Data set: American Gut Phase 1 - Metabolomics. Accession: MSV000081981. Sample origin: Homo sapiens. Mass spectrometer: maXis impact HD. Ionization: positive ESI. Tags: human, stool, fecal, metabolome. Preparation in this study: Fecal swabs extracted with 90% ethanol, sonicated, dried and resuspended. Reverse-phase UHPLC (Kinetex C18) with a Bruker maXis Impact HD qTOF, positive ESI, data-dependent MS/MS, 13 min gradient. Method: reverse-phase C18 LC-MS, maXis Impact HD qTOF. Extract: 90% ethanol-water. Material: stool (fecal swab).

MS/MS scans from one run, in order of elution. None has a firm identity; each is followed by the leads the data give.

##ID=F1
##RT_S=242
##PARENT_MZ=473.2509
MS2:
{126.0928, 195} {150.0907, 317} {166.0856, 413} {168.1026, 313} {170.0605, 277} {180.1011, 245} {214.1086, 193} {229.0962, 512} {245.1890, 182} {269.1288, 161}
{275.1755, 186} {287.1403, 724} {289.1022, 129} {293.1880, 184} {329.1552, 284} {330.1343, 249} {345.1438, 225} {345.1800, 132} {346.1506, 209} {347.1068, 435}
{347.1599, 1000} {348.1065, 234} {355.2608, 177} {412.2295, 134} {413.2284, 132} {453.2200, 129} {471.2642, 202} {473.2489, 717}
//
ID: Losses from the precursor: C2H4O2 to 413.2284, C6H12O6 to 293.1880.

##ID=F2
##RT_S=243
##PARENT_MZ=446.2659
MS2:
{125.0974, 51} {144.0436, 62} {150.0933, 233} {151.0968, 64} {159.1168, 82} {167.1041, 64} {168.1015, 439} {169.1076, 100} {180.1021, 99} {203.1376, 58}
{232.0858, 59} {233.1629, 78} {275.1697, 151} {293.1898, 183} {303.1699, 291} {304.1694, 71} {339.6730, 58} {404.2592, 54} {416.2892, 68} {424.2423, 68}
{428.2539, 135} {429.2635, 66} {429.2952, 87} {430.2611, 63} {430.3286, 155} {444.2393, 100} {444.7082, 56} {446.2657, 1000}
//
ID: Losses from the precursor: H2O to 428.2539. Small ions: 159.1168 C12H15+.

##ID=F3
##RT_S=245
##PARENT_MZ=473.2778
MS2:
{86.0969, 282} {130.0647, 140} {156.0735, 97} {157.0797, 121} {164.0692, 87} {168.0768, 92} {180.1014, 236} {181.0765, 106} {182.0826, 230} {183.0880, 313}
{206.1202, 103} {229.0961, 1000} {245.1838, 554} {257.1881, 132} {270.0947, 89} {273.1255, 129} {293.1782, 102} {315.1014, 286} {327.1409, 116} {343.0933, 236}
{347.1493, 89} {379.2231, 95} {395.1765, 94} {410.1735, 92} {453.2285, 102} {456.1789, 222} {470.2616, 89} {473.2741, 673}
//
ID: Small ions: 130.0647 C9H8N+, 86.0969 C5H12N+.

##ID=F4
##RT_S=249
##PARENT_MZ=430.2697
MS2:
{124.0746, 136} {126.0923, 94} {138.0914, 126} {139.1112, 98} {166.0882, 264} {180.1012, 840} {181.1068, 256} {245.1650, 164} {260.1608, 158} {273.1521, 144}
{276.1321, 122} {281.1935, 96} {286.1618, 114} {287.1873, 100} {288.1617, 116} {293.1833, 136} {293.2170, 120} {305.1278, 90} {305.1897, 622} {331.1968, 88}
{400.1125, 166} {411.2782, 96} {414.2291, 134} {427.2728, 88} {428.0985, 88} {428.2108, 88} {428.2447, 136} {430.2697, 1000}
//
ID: Tentative composition C24H36N3O4+. This ion alone may not settle the call.

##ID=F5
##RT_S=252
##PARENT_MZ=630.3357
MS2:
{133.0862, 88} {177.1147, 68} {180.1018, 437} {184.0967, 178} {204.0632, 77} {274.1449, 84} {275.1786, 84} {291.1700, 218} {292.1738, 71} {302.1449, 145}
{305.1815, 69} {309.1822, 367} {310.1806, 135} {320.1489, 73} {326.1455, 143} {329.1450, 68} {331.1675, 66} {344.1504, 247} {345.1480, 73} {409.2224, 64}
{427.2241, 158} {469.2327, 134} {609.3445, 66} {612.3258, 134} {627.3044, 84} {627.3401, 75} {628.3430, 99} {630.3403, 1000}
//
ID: Losses from the precursor: H2O to 612.3258. Small ions: 133.0862 C6H13O3+.

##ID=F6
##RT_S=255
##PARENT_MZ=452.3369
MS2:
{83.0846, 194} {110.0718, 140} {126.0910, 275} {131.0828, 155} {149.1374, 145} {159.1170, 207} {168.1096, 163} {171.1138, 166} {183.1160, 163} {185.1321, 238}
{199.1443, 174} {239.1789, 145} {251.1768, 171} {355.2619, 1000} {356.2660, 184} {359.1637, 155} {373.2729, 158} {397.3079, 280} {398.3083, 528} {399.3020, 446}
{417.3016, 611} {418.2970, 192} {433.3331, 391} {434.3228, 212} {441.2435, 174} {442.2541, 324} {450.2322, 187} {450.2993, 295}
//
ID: Ion formula C26H46NO5+; adduct and structure open.

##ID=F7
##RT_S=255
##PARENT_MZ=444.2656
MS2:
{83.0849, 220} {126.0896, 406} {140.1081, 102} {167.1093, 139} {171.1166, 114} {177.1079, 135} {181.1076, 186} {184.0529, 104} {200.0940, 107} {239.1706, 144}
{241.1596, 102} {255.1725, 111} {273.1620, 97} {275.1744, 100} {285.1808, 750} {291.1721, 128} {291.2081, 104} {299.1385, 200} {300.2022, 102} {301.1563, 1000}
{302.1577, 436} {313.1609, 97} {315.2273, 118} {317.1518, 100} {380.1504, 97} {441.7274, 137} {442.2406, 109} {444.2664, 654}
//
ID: Small ions: 171.1166 C13H15+, 83.0849 C6H11+.

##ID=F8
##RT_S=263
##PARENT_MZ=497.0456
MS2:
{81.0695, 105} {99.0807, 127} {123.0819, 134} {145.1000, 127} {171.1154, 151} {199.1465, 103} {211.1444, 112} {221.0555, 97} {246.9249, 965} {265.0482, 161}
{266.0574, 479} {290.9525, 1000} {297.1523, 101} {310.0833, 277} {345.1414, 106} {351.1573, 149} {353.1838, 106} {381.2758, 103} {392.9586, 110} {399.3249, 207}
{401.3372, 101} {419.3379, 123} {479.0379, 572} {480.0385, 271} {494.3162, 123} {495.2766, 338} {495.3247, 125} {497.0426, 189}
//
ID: Small ions: 99.0807 C6H11O+, 81.0695 C6H9+.

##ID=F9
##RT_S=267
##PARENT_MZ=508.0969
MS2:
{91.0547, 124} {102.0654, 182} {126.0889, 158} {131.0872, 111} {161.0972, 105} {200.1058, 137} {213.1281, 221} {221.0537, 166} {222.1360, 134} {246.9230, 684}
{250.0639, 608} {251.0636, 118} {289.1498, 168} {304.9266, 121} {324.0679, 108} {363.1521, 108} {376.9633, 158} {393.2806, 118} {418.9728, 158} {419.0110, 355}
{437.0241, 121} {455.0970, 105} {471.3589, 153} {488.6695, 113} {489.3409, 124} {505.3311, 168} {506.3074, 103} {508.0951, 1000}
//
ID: Small ions: 102.0654 C3H8N3O+, 91.0547 C7H7+.

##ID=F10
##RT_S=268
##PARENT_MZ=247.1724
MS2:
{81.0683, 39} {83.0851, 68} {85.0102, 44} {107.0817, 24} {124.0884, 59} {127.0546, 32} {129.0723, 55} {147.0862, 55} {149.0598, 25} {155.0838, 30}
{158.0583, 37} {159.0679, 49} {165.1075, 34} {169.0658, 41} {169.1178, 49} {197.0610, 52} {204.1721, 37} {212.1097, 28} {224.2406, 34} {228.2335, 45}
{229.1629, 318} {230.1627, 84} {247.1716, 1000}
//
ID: Small ions: 83.0851 C6H11+.

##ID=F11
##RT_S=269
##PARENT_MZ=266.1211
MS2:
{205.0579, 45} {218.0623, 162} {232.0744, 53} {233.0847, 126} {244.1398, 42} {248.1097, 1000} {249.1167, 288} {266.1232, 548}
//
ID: Losses from the precursor: H2O to 248.1097. Formula candidates: C14H20NO2S+ (48% of fragment height). If right, neutral C14H19NO2S, [M+H]+. Under C14H20NO2S+: main product ions: 248.1097 C14H18NOS+, 218.0623 C12H12NOS+.

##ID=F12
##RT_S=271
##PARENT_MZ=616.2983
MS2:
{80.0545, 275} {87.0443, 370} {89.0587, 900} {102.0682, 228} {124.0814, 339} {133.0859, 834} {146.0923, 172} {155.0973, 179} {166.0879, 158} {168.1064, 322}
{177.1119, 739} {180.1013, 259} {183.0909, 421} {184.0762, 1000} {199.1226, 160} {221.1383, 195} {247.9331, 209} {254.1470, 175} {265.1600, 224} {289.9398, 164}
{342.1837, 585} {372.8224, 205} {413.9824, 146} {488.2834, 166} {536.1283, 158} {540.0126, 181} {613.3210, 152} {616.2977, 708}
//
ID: Small ions: 133.0859 C6H13O3+, 89.0587 C4H9O2+, 87.0443 C4H7O2+.

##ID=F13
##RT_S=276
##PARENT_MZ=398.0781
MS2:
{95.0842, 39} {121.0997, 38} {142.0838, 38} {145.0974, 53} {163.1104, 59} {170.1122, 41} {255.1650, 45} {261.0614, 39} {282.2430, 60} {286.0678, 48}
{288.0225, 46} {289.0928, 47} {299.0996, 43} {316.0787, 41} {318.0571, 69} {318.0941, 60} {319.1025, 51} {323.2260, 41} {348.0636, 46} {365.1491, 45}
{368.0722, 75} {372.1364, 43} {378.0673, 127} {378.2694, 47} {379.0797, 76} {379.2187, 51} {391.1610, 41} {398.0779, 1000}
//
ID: Ion C17H15F3N3O3S+, likely [M+H]+ of C17H14F3N3O3S; structure open.

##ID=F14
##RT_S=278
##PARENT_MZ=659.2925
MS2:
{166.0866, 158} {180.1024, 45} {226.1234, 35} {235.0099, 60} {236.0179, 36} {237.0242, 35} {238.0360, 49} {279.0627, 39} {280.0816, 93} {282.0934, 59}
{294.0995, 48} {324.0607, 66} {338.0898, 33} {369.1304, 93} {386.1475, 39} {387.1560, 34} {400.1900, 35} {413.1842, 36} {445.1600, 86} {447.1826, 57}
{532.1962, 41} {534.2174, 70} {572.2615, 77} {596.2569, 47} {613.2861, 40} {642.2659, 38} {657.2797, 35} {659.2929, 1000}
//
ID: Losses from the precursor: NH3 to 642.2659, CH2O2 to 613.2861. Small ions: 166.0866 C9H12NO2+. Formula candidates: C32H43N4O11+ (96% of fragment height).

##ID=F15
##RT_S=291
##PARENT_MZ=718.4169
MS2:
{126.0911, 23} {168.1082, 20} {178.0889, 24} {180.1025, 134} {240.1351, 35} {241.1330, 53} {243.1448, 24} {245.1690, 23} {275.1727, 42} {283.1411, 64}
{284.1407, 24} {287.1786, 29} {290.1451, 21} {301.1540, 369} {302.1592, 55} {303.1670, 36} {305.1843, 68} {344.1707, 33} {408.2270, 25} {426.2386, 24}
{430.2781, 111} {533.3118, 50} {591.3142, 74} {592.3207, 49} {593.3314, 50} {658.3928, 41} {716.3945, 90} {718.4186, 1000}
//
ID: Losses from the precursor: C2H4O2 to 658.3928. Small ions: 126.0911 C7H12NO+.
